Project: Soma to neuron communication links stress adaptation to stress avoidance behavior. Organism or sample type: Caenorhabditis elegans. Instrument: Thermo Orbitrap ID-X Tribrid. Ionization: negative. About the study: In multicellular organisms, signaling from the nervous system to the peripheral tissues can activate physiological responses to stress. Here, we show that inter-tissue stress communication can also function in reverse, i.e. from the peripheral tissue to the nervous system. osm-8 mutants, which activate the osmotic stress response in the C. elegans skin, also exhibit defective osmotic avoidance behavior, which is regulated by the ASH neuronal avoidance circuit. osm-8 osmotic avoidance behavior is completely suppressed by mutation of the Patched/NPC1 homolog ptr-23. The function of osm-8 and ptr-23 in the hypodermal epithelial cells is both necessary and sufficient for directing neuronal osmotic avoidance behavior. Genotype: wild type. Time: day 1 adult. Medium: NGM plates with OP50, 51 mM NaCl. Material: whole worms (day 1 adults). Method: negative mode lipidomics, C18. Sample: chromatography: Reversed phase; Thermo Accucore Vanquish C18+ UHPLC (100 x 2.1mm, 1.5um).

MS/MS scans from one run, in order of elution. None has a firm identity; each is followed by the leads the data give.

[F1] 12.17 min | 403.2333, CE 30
57.992 20
59.014 100 C2H3O2-
72.881 22
97.066 25 C6H9O-
113.061 29 C6H9O2-
217.853 21
270.168 21
298.196 27
Composition C20H35O8-; not identified further. This scan alone may not settle the call. Confidence 0.96. The spectrum may be mixed.

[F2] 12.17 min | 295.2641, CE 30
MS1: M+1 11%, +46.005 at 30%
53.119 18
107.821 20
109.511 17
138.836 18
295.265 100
Composition C19H35O2-; not identified further. This scan alone may not settle the call.

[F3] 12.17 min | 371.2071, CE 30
59.014 100 C2H3O2-
60.002 28
87.009 30 C3H3O3-
337.279 27
353.267 28
371.212 29
Composition C19H31O7-; not identified further. This scan alone may not settle the call. Confidence 0.92. The spectrum may be mixed.

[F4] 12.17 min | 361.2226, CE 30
55.088 16
59.014 100 C2H3O2-
201.493 14
Composition C18H33O7-; not identified further. This scan alone may not settle the call. Confidence 0.96. The spectrum may be mixed.

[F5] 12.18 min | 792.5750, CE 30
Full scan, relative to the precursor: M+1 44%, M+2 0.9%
168.043 6 C4H11NO4P-
224.070 5 C7H15NO5P-
241.217 14 C15H29O2-
242.221 8
243.223 4
269.248 16 C17H33O2-
270.253 20
271.255 5
279.234 4
281.249 42 C18H33O2-
305.249 100 C20H33O2-
306.253 9
307.267 4
720.555 12 C39H79NO8P- (loss of C3H4O2)
Tentatively the lipid PC 33:0 (C41H82NO8P, [M+HCOO]-). Confidence 0.69.

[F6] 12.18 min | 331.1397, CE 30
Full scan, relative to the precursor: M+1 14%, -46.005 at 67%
59.014 100 C2H3O2-
59.375 8
70.294 8
157.554 9
186.569 8
Composition C15H23O8-; not identified further. This scan alone may not settle the call. Confidence 0.97.

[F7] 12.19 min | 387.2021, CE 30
59.014 100 C2H3O2-
73.030 15 C3H5O2-
80.093 16
113.060 21 C6H9O2-
143.070 16
192.922 16
232.037 16
276.290 18
306.834 19
387.203 36 C19H31O8- precursor
Ion formula probably C19H31O8-. Confidence 0.74. The spectrum may be mixed.

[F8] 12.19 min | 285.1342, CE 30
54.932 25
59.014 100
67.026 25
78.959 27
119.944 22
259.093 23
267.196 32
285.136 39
Ion formula probably C14H21O6-. This scan alone may not settle the call. The spectrum may be mixed.

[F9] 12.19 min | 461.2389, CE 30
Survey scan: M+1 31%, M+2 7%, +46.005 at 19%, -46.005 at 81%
59.014 100 C2H3O2-
99.323 14
113.061 29 C6H9O2-
437.329 16
Ion formula probably C22H37O10-. Confidence 0.63.

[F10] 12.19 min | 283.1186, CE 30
59.014 100 C2H3O2-
83.051 84 C5H7O-
94.088 66
99.045 81 C5H7O2- (loss of C9H12O4)
129.155 60
201.194 61
283.120 70 C14H19O6- precursor
Ion formula probably C14H19O6-. Confidence 0.65. The spectrum may be mixed.

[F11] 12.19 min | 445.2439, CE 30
57.846 15
59.014 100 C2H3O2-
62.743 13
113.061 23 C6H9O2-
124.213 15
Ion formula probably C22H37O9-. Confidence 0.75. The spectrum may be mixed.

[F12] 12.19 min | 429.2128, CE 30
59.014 100 C2H3O2-
87.008 29 C3H3O3-
99.045 21 C5H7O2-
117.142 22
196.223 22
225.942 21
296.991 21
333.050 21
Ion formula probably C21H33O9-. This scan alone may not settle the call. Confidence 0.83. The spectrum may be mixed.

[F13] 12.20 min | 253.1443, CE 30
62.633 13
75.729 14
121.825 13
134.639 13
209.155 100 C13H21O2- (loss of CO2)
Likely formula C14H22O4 ([M-H]-, ion C14H21O4-). This scan alone may not settle the call. Confidence 0.80. The spectrum may be mixed.
Candidates for C14H22O4 [M-H]-, with the chance of each: C=C1C(=O)OC(CCCCCCCC)C1C(=O)O (0.23); 4-methyl-2-octyl-5-oxo-2H-furan-3-carboxylic acid, CCCCCCCCC1OC(=O)C(C)=C1C(=O)O (0.04); none of these (0.73)

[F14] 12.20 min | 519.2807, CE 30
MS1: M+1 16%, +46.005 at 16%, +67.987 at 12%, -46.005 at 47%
59.014 100 C2H3O2-
113.061 42 C6H9O2-
166.989 29
186.166 26
196.810 24
218.058 26 C12H10O4-•
313.973 25
505.485 24
Ion formula probably C25H43O11-. This scan alone may not settle the call. Confidence 0.74.

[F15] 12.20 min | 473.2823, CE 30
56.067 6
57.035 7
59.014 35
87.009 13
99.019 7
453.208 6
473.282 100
No confident match or formula. The spectrum may be mixed.
